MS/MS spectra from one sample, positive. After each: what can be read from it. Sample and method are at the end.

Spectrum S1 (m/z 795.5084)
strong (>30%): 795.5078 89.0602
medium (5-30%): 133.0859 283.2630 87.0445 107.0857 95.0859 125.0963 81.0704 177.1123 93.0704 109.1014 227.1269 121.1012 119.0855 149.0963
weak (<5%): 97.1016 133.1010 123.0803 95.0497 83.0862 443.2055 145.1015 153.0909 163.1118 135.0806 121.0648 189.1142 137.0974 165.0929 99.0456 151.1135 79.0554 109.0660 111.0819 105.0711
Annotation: [M+Na]+ of C38H76O15; a weak lead is CCCCCCCCCCCC(=O)OCCOCCOCCOCCOCCOCCOCCOCCOCCOCCOCCOCCOCCO or something close to it. This ion alone may not settle the call. Elutes at 321 s.
Peaks:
m/z 795.5078 C38H76NaO15+ precursor
m/z 283.2630 C18H35O2+
m/z 177.1123 C8H17O4+
m/z 163.1118 C11H15O+
m/z 153.0909 C9H13O2+
m/z 149.0963 C10H13O+
m/z 145.1015 C11H13+
m/z 133.1010 C10H13+
m/z 133.0859 C6H13O3+
m/z 121.0648 C8H9O+
m/z 119.0855 C9H11+
m/z 109.1014 C8H13+
m/z 107.0857 C8H11+
m/z 97.1016 C7H13+
m/z 95.0859 C7H11+
m/z 95.0497 C6H7O+
m/z 93.0704 C7H9+
m/z 89.0602 C4H9O2+
m/z 87.0445 C4H7O2+
m/z 83.0862 C6H11+
m/z 81.0704 C6H9+

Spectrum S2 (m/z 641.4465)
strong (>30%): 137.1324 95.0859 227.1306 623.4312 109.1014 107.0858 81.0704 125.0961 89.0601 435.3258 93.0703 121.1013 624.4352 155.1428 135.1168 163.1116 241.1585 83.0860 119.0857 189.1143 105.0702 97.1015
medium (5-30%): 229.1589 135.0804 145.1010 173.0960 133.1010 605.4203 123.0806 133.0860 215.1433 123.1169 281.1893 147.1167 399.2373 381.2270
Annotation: [M+H]+ of C32H64O12; a weak lead is CCCCCCCCCCCC(=O)OCCOCCOCCOCCOCCOCCOCCOCCOCCOCCO or something close to it. A better scan would help confirm this. Elutes at 314 s.
Possible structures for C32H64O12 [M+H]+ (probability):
CCCCCCCCCCCC(=O)OCCOCCOCCOCCOCCOCCOCCOCCOCCOCCO 0.60
other 0.40
Peaks:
m/z 241.1585 C17H21O+
m/z 229.1589 C16H21O+
m/z 215.1433 C15H19O+
m/z 173.0960 C12H13O+
m/z 163.1116 C11H15O+
m/z 155.1428 C10H19O+
m/z 147.1167 C11H15+
m/z 145.1010 C11H13+
m/z 137.1324 C10H17+
m/z 135.1168 C10H15+
m/z 133.1010 C10H13+
m/z 133.0860 C6H13O3+
m/z 123.1169 C9H15+
m/z 119.0857 C9H11+
m/z 109.1014 C8H13+
m/z 107.0858 C8H11+
m/z 105.0702 C8H9+
m/z 97.1015 C7H13+
m/z 95.0859 C7H11+
m/z 93.0703 C7H9+
m/z 89.0601 C4H9O2+
m/z 83.0860 C6H11+
m/z 81.0704 C6H9+

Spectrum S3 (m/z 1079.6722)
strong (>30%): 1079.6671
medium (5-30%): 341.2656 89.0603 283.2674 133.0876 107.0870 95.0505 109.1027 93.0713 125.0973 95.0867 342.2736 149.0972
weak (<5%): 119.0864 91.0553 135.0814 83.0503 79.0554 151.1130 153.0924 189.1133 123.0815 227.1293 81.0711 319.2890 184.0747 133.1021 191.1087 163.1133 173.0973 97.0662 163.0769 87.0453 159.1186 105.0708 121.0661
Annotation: Small ions: 89.0603 C4H9O2+. Commonly read as 89.0603 (polyethylene glycol unit), though other structures fit. No formula scored well. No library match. Elutes at 322 s.

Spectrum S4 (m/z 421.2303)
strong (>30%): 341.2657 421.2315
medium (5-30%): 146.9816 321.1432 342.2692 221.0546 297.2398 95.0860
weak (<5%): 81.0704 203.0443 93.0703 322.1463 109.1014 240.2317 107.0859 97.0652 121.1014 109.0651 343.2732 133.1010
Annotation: [M+Na]+ of C18H39O7P; a weak lead is Tri(butoxyethyl)phosphate, CCCCOCCOP(=O)(OCCOCCCC)OCCOCCCC or something close to it. A better scan would help confirm this. Elutes at 320 s.
Possible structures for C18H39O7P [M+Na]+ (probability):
Tri(butoxyethyl)phosphate, CCCCOCCOP(=O)(OCCOCCCC)OCCOCCCC 0.40
other 0.60
Peaks:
m/z 421.2315 C18H39NaO7P+ precursor
m/z 341.2657 C18H38NaO4+
m/z 321.1432 C12H27NaO6P+
m/z 297.2398 C16H34NaO3+
m/z 221.0546 C6H15NaO5P+
m/z 203.0443 C6H13NaO4P+
m/z 146.9816 C2H5NaO4P+
m/z 95.0860 C7H11+
m/z 93.0703 C7H9+
m/z 81.0704 C6H9+

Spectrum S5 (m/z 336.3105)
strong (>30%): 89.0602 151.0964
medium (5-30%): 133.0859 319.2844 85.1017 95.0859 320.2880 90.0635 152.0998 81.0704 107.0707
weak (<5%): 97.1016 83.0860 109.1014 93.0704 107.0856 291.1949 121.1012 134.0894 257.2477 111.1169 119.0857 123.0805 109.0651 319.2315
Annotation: [M+NH4]+ of C18H38O4; probably Triethylene Glycol Monododecyl Ether, CCCCCCCCCCCCOCCOCCOCCO or a near isomer. Class: Organooxygen compounds. Elutes at 323 s.
Possible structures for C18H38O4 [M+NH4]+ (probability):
Triethylene Glycol Monododecyl Ether, CCCCCCCCCCCCOCCOCCOCCO 0.70
2-[2-[2-(10-methylundecoxy)ethoxy]ethoxy]ethanol, CC(C)CCCCCCCCCOCCOCCOCCO 0.06
2-[2-[2-(3-methylundecoxy)ethoxy]ethoxy]ethanol, CCCCCCCCC(C)CCOCCOCCOCCO 0.05
2-[2-[2-(9-methylundecoxy)ethoxy]ethoxy]ethanol, CCC(C)CCCCCCCCOCCOCCOCCO 0.04
2-[2-[2-(5-methylundecoxy)ethoxy]ethoxy]ethanol, CCCCCCC(C)CCCCOCCOCCOCCO 0.03
other 0.12
Peaks:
m/z 319.2844 C18H39O4+
m/z 151.0964 C6H15O4+
m/z 107.0707 C4H11O3+
m/z 97.1016 C7H13+
m/z 95.0859 C7H11+
m/z 85.1017 C6H13+
m/z 81.0704 C6H9+

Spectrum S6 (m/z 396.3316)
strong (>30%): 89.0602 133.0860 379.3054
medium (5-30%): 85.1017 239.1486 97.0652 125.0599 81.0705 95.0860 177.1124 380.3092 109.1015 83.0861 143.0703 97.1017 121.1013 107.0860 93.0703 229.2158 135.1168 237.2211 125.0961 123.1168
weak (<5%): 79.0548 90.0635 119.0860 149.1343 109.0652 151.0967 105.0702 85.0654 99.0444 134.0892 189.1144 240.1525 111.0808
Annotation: [M+NH4]+ of C20H42O6; a weak lead is 2-[2-[2-[2-(2-decoxyethoxy)ethoxy]ethoxy]ethoxy]ethanol, CCCCCCCCCCOCCOCCOCCOCCOCCO or something close to it. A better scan would help confirm this. Elutes at 317 s.
Possible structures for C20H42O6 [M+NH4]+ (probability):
2-[2-[2-[2-(2-decoxyethoxy)ethoxy]ethoxy]ethoxy]ethanol, CCCCCCCCCCOCCOCCOCCOCCOCCO 0.52
CCCCC(C)CCCCOCCOCCOCCOCCOCCO 0.06
CCCCCC(CCC)COCCOCCOCCOCCOCCO 0.04
other 0.38
Peaks:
m/z 379.3054 C20H43O6+
m/z 239.1486 C10H23O6+
m/z 177.1124 C8H17O4+
m/z 143.0703 C7H11O3+
m/z 135.1168 C10H15+
m/z 133.0860 C6H13O3+
m/z 125.0599 C7H9O2+
m/z 123.1168 C9H15+
m/z 119.0860 C9H11+
m/z 109.1015 C8H13+
m/z 107.0860 C8H11+
m/z 97.1017 C7H13+
m/z 97.0652 C6H9O+
m/z 95.0860 C7H11+
m/z 93.0703 C7H9+
m/z 89.0602 C4H9O2+
m/z 85.1017 C6H13+
m/z 83.0861 C6H11+
m/z 81.0705 C6H9+
m/z 79.0548 C6H7+

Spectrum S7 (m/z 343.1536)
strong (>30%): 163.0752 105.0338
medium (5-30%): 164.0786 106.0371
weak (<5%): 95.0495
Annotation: [M+H]+ of C20H22O5; best candidate, uncertain: Di(propylene glycol) dibenzoate, CC(COCC(C)OC(=O)c1ccccc1)OC(=O)c1ccccc1. Class: Benzene and substituted derivatives. Elutes at 317 s.
Possible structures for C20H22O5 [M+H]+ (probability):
Di(propylene glycol) dibenzoate, CC(COCC(C)OC(=O)c1ccccc1)OC(=O)c1ccccc1 0.61
2-(2-benzoyloxypropoxy)propyl benzoate, CC(COC(=O)c1ccccc1)OCC(C)OC(=O)c1ccccc1 0.11
3-(3-benzoyloxypropoxy)propyl benzoate, O=C(OCCCOCCCOC(=O)c1ccccc1)c1ccccc1 0.10
2-(1-benzoyloxypropan-2-yloxy)propyl benzoate, CC(COC(=O)c1ccccc1)OC(C)COC(=O)c1ccccc1 0.09
other 0.09
Peaks:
m/z 163.0752 C10H11O2+
m/z 105.0338 C7H5O+

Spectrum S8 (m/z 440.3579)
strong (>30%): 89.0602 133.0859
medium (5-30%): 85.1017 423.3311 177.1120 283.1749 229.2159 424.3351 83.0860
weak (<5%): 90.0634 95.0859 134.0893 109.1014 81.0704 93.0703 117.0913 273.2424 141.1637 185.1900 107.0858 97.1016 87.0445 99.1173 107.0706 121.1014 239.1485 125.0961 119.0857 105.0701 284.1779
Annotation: [M+NH4]+ of C22H46O7; a weak lead is CCCCCCCCCCOCCOCCOCCOCCOCCOCCO or something close to it. Elutes at 315 s.
Possible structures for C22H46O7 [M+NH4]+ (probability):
CCCCCCCCCCOCCOCCOCCOCCOCCOCCO 0.40
CC(C)CCCCCCCOCCOCCOCCOCCOCCOCCO 0.06
other 0.54
Peaks:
m/z 423.3311 C22H47O7+
m/z 283.1749 C12H27O7+
m/z 229.2159 C14H29O2+
m/z 177.1120 C8H17O4+
m/z 133.0859 C6H13O3+
m/z 95.0859 C7H11+
m/z 89.0602 C4H9O2+
m/z 85.1017 C6H13+
m/z 83.0860 C6H11+

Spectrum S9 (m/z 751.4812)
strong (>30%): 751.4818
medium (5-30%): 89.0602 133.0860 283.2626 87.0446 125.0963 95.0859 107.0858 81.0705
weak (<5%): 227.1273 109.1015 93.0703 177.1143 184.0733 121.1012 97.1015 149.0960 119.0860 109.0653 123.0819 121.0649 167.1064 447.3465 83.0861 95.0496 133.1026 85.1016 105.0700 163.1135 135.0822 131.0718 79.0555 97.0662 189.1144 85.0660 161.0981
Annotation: Ion C36H72NaO14+, likely [M+Na]+ of C36H72O14; structure open. This ion alone may not settle the call. Elutes at 322 s.
Peaks:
m/z 751.4818 C36H72NaO14+ precursor
m/z 283.2626 C18H35O2+
m/z 227.1273 C12H19O4+
m/z 184.0733 C9H12O4+•
m/z 167.1064 C10H15O2+
m/z 149.0960 C10H13O+
m/z 133.0860 C6H13O3+
m/z 121.0649 C8H9O+
m/z 119.0860 C9H11+
m/z 109.1015 C8H13+
m/z 109.0653 C7H9O+
m/z 107.0858 C8H11+
m/z 105.0700 C8H9+
m/z 97.1015 C7H13+
m/z 95.0859 C7H11+
m/z 95.0496 C6H7O+
m/z 93.0703 C7H9+
m/z 89.0602 C4H9O2+
m/z 87.0446 C4H7O2+
m/z 85.1016 C6H13+
m/z 83.0861 C6H11+
m/z 81.0705 C6H9+

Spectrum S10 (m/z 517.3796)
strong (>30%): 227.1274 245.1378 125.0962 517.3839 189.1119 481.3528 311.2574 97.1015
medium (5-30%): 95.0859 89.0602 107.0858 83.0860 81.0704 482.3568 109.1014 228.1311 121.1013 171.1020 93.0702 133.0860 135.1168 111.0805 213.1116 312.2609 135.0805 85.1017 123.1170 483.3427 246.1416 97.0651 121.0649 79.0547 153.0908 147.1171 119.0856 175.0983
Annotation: Small ions: 171.1020 C9H15O3+, 147.1171 C11H15+, 135.1168 C10H15+, 133.0860 C6H13O3+, 123.1170 C9H15+, 121.0649 C8H9O+, 119.0856 C9H11+, 111.0805 C7H11O+, 109.1014 C8H13+, 107.0858 C8H11+, 97.1015 C7H13+, 97.0651 C6H9O+, 95.0859 C7H11+, 93.0702 C7H9+, 89.0602 C4H9O2+, 85.1017 C6H13+, 83.0860 C6H11+, 81.0704 C6H9+, 79.0547 C6H7+. Commonly read as 89.0602 (polyethylene glycol unit), though other structures fit. No formula scored well. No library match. Elutes at 321 s.

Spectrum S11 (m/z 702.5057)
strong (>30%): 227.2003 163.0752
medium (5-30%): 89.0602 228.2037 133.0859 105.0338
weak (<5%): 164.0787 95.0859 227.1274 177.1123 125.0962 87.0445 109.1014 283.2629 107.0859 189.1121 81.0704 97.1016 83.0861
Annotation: Tentative formulas, best first: C38H73NO8P+ 0.82. If right, neutral C38H72NO8P, [M+H]+. Assuming C38H73NO8P+: assigned ions: 227.2003 C14H27O2+, 163.0752 C10H11O2+, 105.0338 C7H5O+, 95.0859 C7H11+. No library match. Elutes at 322 s.

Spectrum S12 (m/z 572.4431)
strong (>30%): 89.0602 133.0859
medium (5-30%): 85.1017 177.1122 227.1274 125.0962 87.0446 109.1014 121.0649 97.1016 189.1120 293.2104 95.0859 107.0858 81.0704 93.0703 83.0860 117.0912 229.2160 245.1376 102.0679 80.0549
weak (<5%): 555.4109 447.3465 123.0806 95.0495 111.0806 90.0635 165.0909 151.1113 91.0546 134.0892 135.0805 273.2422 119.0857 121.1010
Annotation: Small ions: 133.0859 C6H13O3+, 121.0649 C8H9O+, 117.0912 C6H13O2+, 109.1014 C8H13+, 107.0858 C8H11+, 97.1016 C7H13+, 95.0859 C7H11+, 93.0703 C7H9+, 89.0602 C4H9O2+, 87.0446 C4H7O2+, 85.1017 C6H13+, 83.0860 C6H11+, 81.0704 C6H9+. Commonly read as 133.0859 (polyethylene glycol unit), 89.0602 (polyethylene glycol unit), though other structures fit. No formula scored well. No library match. Elutes at 315 s.

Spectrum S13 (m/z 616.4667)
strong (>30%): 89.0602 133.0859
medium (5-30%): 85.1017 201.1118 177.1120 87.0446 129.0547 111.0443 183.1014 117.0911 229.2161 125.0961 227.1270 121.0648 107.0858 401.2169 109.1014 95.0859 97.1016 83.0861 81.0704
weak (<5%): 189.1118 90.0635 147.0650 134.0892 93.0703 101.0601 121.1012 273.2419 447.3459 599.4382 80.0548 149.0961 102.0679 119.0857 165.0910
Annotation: Small ions: 133.0859 C6H13O3+, 129.0547 C6H9O3+, 121.0648 C8H9O+, 117.0911 C6H13O2+, 111.0443 C6H7O2+, 109.1014 C8H13+, 107.0858 C8H11+, 97.1016 C7H13+, 95.0859 C7H11+, 89.0602 C4H9O2+, 87.0446 C4H7O2+, 85.1017 C6H13+, 83.0861 C6H11+, 81.0704 C6H9+. Commonly read as 133.0859 (polyethylene glycol unit), 89.0602 (polyethylene glycol unit), though other structures fit. No formula scored well. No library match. Elutes at 314 s.

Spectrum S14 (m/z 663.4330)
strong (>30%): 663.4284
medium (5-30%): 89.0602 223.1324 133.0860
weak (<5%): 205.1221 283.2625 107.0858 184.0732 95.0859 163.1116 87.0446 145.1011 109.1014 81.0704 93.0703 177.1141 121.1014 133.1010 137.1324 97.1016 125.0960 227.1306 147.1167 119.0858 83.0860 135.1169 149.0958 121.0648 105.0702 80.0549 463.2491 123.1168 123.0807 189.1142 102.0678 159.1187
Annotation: Small ions: 147.1167 C11H15+, 145.1011 C11H13+, 137.1324 C10H17+, 135.1169 C10H15+, 133.1010 C10H13+, 133.0860 C6H13O3+, 123.1168 C9H15+, 121.0648 C8H9O+, 119.0858 C9H11+, 109.1014 C8H13+, 107.0858 C8H11+, 105.0702 C8H9+, 97.1016 C7H13+, 95.0859 C7H11+, 93.0703 C7H9+, 89.0602 C4H9O2+, 87.0446 C4H7O2+, 83.0860 C6H11+, 81.0704 C6H9+. Commonly read as 133.0860 (polyethylene glycol unit), 89.0602 (polyethylene glycol unit), though other structures fit. No formula scored well. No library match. Elutes at 322 s.

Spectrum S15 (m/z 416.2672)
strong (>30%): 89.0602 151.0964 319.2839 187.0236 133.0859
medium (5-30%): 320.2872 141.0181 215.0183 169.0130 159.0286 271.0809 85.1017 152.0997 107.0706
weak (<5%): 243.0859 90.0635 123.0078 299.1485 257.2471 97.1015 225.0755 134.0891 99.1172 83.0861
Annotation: [M+NH4]+ of C18H38O7S; a weak lead is 2-[2-(2-dodecoxyethoxy)ethoxy]ethyl hydrogen sulfate, CCCCCCCCCCCCOCCOCCOCCOS(=O)(=O)O or something close to it. Elutes at 323 s.
Possible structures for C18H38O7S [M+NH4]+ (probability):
2-[2-(2-dodecoxyethoxy)ethoxy]ethyl hydrogen sulfate, CCCCCCCCCCCCOCCOCCOCCOS(=O)(=O)O 0.60
other 0.40
Peaks:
m/z 319.2839 C18H39O4+
m/z 159.0286 C6H7O5+
m/z 151.0964 C6H15O4+
m/z 141.0181 C6H5O4+
m/z 133.0859 C6H13O3+
m/z 107.0706 C4H11O3+
m/z 89.0602 C4H9O2+
m/z 85.1017 C6H13+

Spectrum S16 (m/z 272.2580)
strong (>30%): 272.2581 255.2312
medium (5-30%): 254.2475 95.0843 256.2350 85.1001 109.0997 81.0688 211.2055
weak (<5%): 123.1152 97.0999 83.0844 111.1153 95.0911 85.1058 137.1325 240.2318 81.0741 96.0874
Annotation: Tentative composition C16H34NO2+. A better scan would help confirm this. Elutes at 319 s.

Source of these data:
Listed for the study as a whole: Homo sapiens, environmental samples
Mass spectrometer: Orbitrap (Q-Exactive)
Preparation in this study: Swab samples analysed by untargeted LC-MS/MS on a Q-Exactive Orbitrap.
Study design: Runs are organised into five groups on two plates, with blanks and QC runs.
Run details: material: swab
MassIVE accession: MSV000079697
